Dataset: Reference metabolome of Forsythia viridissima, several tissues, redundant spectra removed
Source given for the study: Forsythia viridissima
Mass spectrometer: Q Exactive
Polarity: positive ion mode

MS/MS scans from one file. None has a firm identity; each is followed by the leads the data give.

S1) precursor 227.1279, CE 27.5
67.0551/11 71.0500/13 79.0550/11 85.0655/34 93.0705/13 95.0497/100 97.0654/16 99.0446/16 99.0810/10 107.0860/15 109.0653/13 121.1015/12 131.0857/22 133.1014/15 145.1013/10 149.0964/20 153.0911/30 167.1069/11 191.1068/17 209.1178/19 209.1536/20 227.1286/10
Ion formula probably C12H19O4+. The call may need more than this one scan. Confidence 0.83.
Annotated peaks: 67.0551: C5H7+; 71.0500: C4H7O+; 79.0550: C6H7+; 85.0655: C5H9O+; 93.0705: C7H9+; 95.0497: C6H7O+; 97.0654: C6H9O+; 99.0446: C5H7O2+; 99.0810: C6H11O+; 107.0860: C8H11+; 109.0653: C7H9O+; 121.1015: C9H13+; 131.0857: C10H11+; 133.1014: C10H13+; 145.1013: C11H13+; 149.0964: C10H13O+; 153.0911: C9H13O2+; 167.1069: C10H15O2+; 191.1068: C12H15O2+; 209.1178: C12H17O3+; 227.1286: C12H19O4+ precursor

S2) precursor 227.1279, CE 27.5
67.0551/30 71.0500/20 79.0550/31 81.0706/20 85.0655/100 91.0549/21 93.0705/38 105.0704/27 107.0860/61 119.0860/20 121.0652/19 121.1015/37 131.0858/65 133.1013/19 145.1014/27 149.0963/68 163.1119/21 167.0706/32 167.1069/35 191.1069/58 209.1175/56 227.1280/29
Likely 12-hydroxyjasmonic acid, O=C(O)CC1CCC(=O)C1CC=CCCO (C12H18O4, [M+H]+). Class: Fatty Acyls. Confidence 0.86.
Candidates for C12H18O4 [M+H]+, with the chance of each: 12-hydroxyjasmonic acid, O=C(O)CC1CCC(=O)C1CC=CCCO, p=0.86; 5-[2-(5-acetyloxolan-2-yl)ethyl]oxolan-2-one, CC(=O)C1CCC(CCC2CCC(=O)O2)O1, p=0.03; not listed, p=0.11
Annotated peaks: 67.0551: C5H7+; 71.0500: C4H7O+; 79.0550: C6H7+; 81.0706: C6H9+; 85.0655: C5H9O+; 91.0549: C7H7+; 93.0705: C7H9+; 105.0704: C8H9+; 107.0860: C8H11+; 119.0860: C9H11+; 121.0652: C8H9O+; 121.1015: C9H13+; 131.0858: C10H11+; 133.1013: C10H13+; 145.1014: C11H13+; 149.0963: C10H13O+; 163.1119: C11H15O+; 167.0706: C9H11O3+; 167.1069: C10H15O2+; 191.1069: C12H15O2+; 209.1175: C12H17O3+; 227.1280: C12H19O4+ precursor

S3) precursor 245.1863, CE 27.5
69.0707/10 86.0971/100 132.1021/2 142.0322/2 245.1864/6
[M+H]+ of C12H24N2O3; a weak lead is H-Leu-Ile-OH, CCC(C)C(NC(=O)C(N)CC(C)C)C(=O)O or something close to it. Confidence 0.52.
Candidates for C12H24N2O3 [M+H]+, with the chance of each: Isoleucylisoleucine, CCC(C)C(N)C(=O)NC(C(=O)O)C(C)CC, p=0.06; Leucylleucine, CC(C)CC(N)C(=O)NC(CC(C)C)C(=O)O, p=0.05; H-Leu-Ile-OH, CCC(C)C(NC(=O)C(N)CC(C)C)C(=O)O, p=0.05; H-Ile-Leu-OH, CCC(C)C(N)C(=O)NC(CC(C)C)C(=O)O, p=0.04; not listed, p=0.80
Annotated peaks: 69.0707: C5H9+; 86.0971: C5H12N+; 245.1864: C12H25N2O3+ precursor

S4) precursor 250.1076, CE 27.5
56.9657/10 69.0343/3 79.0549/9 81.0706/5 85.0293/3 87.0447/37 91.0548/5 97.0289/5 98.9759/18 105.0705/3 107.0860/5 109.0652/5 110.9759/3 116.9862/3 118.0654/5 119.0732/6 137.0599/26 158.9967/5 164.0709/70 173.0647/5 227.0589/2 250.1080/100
Ion formula probably C13H16NO4+. Confidence 0.78.
Annotated peaks: 79.0549: C6H7+; 81.0706: C6H9+; 85.0293: C4H5O2+; 87.0447: C4H7O2+; 91.0548: C7H7+; 97.0289: C5H5O2+; 107.0860: C8H11+; 109.0652: C7H9O+; 118.0654: C8H8N+; 137.0599: C8H9O2+; 164.0709: C9H10NO2+; 250.1080: C13H16NO4+ precursor

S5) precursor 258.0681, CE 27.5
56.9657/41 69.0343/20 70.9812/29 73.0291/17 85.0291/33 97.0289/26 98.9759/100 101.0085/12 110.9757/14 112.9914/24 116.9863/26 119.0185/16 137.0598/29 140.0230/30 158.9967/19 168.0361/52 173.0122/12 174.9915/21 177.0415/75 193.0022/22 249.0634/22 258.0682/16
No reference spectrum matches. No formula scored well.

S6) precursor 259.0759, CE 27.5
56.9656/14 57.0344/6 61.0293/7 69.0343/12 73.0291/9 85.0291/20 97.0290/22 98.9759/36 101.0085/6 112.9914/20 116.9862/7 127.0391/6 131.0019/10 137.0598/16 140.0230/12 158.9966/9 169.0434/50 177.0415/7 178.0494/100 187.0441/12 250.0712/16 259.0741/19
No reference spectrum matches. No formula scored well. Small ions: 127.0391 C6H7O3+, 97.0290 C5H5O2+, 85.0291 C4H5O2+, 73.0291 C3H5O2+.

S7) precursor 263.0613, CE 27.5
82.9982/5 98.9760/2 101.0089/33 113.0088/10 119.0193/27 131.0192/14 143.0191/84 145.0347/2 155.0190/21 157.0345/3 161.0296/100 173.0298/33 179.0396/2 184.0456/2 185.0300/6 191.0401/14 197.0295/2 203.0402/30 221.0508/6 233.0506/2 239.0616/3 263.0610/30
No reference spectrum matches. No formula scored well. Mass differences fit C2H4O2 to 203.0402, C5H8O4 to 131.0192, C6H10O5 to 101.0089.

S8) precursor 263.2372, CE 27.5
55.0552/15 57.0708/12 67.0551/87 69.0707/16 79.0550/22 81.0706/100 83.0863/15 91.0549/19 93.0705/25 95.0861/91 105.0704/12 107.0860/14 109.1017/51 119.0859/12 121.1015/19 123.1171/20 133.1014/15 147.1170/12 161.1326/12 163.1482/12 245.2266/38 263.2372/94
Ion formula C18H31O+; adduct and structure open. Class: Fatty Acyls. Confidence 1.00.
Annotated peaks: 55.0552: C4H7+; 57.0708: C4H9+; 67.0551: C5H7+; 69.0707: C5H9+; 79.0550: C6H7+; 81.0706: C6H9+; 83.0863: C6H11+; 91.0549: C7H7+; 93.0705: C7H9+; 95.0861: C7H11+; 105.0704: C8H9+; 107.0860: C8H11+; 109.1017: C8H13+; 119.0859: C9H11+; 121.1015: C9H13+; 123.1171: C9H15+; 133.1014: C10H13+; 147.1170: C11H15+; 161.1326: C12H17+; 163.1482: C12H19+; 245.2266: C18H29+; 263.2372: C18H31O+ precursor

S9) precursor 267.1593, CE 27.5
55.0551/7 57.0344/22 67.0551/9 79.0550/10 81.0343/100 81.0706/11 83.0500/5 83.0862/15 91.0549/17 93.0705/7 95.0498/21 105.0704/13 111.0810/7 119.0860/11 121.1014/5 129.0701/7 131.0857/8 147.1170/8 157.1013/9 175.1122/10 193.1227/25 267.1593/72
Ion C15H23O4+, likely [M+H]+ of C15H22O4; structure open. Confidence 0.75.
Candidates for C15H22O4 [M+H]+, with the chance of each: O=C(CCCCCCCc1ccco1)OCC1CO1 (in silico), p=0.14; not listed, p=0.86
Annotated peaks: 55.0551: C4H7+; 57.0344: C3H5O+; 67.0551: C5H7+; 79.0550: C6H7+; 81.0343: C5H5O+; 81.0706: C6H9+; 83.0500: C5H7O+; 83.0862: C6H11+; 91.0549: C7H7+; 93.0705: C7H9+; 95.0498: C6H7O+; 105.0704: C8H9+; 111.0810: C7H11O+; 119.0860: C9H11+; 121.1014: C9H13+; 129.0701: C10H9+; 131.0857: C10H11+; 147.1170: C11H15+; 157.1013: C12H13+; 175.1122: C12H15O+; 193.1227: C12H17O2+; 267.1593: C15H23O4+ precursor

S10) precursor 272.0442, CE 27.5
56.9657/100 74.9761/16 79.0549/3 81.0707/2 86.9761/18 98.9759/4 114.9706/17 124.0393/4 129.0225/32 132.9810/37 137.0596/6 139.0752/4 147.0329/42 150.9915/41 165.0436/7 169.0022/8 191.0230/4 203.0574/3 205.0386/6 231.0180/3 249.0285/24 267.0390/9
Reads as calcium adduct ion (CaC9H14NO6+). Confidence 0.72.

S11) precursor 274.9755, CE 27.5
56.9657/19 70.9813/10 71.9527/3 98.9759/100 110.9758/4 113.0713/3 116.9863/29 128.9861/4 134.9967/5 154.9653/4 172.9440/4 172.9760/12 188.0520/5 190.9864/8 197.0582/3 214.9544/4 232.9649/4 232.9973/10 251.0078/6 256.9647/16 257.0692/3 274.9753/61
Likely inorganic or metal-containing ion. Confidence 0.80.

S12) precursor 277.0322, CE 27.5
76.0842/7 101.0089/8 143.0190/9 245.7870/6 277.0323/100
Ion formula probably C6H14O10P+.

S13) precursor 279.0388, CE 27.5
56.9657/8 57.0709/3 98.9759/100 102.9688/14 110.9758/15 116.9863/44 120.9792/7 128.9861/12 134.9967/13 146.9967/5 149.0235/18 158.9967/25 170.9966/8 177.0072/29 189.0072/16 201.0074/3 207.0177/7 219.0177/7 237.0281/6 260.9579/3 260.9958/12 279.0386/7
Reads as calcium adduct ion (CaC8H15O8+). Confidence 0.93.

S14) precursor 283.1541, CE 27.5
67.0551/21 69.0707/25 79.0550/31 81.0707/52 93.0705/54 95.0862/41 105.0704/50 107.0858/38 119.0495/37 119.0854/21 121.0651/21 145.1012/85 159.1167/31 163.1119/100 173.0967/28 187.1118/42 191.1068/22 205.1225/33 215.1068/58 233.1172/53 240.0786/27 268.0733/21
Ion formula probably C15H23O5+. The call may need more than this one scan. Confidence 0.60.
Annotated peaks: 67.0551: C5H7+; 69.0707: C5H9+; 79.0550: C6H7+; 81.0707: C6H9+; 93.0705: C7H9+; 95.0862: C7H11+; 105.0704: C8H9+; 107.0858: C8H11+; 119.0495: C8H7O+; 119.0854: C9H11+; 121.0651: C8H9O+; 145.1012: C11H13+; 159.1167: C12H15+; 163.1119: C11H15O+; 173.0967: C12H13O+; 187.1118: C13H15O+; 191.1068: C12H15O2+; 205.1225: C13H17O2+; 215.1068: C14H15O2+; 233.1172: C14H17O3+

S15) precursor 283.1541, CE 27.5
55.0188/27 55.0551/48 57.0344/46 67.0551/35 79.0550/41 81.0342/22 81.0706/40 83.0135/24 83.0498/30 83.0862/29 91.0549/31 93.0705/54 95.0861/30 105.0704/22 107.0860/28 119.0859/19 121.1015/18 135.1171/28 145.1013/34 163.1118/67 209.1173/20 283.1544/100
Ion C15H23O5+, likely [M+H]+ of C15H22O5; structure open. Confidence 0.78.
Annotated peaks: 55.0188: C3H3O+; 55.0551: C4H7+; 57.0344: C3H5O+; 67.0551: C5H7+; 79.0550: C6H7+; 81.0342: C5H5O+; 81.0706: C6H9+; 83.0135: C4H3O2+; 83.0498: C5H7O+; 83.0862: C6H11+; 91.0549: C7H7+; 93.0705: C7H9+; 95.0861: C7H11+; 105.0704: C8H9+; 107.0860: C8H11+; 119.0859: C9H11+; 121.1015: C9H13+; 135.1171: C10H15+; 145.1013: C11H13+; 163.1118: C11H15O+; 209.1173: C12H17O3+; 283.1544: C15H23O5+ precursor
